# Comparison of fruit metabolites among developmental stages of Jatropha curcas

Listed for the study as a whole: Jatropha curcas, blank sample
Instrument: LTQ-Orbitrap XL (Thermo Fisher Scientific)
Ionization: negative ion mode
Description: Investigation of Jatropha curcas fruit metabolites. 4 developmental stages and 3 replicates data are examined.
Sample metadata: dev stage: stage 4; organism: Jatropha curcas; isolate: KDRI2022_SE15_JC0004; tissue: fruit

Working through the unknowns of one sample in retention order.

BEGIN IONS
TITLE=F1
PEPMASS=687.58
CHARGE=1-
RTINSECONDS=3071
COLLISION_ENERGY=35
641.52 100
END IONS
Likely inorganic or metal-containing ion. A better scan would help confirm this. Estimated probability 0.78.

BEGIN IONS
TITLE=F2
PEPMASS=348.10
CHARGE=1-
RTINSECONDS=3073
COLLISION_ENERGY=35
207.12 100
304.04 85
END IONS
Likely Ampicillin, CC1(C)SC2C(NC(=O)C(N)c3ccccc3)C(=O)N2C1C(=O)O or a close isomer (C16H19N3O4S, [M-H]-). A better scan would help confirm this. Estimated probability 0.75.
Candidates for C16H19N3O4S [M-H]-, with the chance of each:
  Ampicillin, CC1(C)SC2C(NC(=O)C(N)c3ccccc3)C(=O)N2C1C(=O)O 16%
  other 84%

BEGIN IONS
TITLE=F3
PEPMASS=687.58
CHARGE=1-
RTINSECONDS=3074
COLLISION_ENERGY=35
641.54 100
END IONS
Likely inorganic or metal-containing ion. A better scan would help confirm this. Estimated probability 0.78.

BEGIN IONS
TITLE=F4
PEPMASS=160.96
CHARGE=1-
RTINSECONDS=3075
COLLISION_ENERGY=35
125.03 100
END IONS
Ion formula probably C6H3Cl2O-. Possibly formed in the source.

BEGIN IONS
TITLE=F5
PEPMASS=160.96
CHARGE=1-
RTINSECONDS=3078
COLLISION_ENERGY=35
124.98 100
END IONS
Ion formula probably C6H3Cl2O-. Possibly formed in the source.

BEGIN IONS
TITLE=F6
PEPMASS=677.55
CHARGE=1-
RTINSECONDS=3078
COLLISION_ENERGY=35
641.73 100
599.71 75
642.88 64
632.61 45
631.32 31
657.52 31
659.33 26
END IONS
Likely inorganic or metal-containing ion. Estimated probability 0.65.

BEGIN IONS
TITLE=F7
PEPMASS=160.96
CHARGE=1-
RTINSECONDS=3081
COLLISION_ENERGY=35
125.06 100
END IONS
Ion formula probably C6H3Cl2O-. A better scan would help confirm this.

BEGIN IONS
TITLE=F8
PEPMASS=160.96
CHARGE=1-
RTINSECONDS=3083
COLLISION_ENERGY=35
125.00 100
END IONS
Ion formula probably C6H3Cl2O-. A better scan would help confirm this.

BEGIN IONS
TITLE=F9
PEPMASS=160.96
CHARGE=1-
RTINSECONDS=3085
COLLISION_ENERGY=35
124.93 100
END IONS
The ion is C6H3Cl2O-. Possibly formed in the source.

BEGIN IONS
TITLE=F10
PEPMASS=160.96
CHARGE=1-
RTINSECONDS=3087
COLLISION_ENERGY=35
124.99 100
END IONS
Ion formula probably C6H3Cl2O-. A better scan would help confirm this.

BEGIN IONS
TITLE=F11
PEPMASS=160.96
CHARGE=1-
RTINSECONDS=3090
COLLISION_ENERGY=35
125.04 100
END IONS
Ion formula probably C6H3Cl2O-. A better scan would help confirm this.

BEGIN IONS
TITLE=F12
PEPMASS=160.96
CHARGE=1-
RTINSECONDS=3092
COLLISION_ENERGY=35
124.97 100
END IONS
Ion formula probably C6H3Cl2O-. A better scan would help confirm this.

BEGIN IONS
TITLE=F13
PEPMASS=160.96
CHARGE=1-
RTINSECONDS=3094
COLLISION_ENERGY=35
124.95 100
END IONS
Ion formula probably C6H3Cl2O-. A better scan would help confirm this.

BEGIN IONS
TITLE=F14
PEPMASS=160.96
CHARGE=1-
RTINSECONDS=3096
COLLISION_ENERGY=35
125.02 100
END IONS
Ion formula probably C6H3Cl2O-. A better scan would help confirm this.

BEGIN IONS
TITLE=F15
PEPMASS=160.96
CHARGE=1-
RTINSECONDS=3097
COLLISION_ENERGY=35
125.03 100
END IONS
Ion formula probably C6H3Cl2O-. A better scan would help confirm this.

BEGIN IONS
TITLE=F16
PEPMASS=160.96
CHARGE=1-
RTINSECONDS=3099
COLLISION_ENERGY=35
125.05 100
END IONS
Ion formula probably C6H3Cl2O-. A better scan would help confirm this.

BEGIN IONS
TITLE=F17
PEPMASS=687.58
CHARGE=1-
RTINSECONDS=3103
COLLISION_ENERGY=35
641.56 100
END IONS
Likely inorganic or metal-containing ion. A better scan would help confirm this. Estimated probability 0.78.

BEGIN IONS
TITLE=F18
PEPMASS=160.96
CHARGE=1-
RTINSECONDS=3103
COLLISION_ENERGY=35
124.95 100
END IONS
Likely inorganic or metal-containing ion. Estimated probability 0.65.

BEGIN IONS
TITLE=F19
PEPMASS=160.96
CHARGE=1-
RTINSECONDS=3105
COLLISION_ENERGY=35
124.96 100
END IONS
Ion formula probably C6H3Cl2O-. Possibly formed in the source.
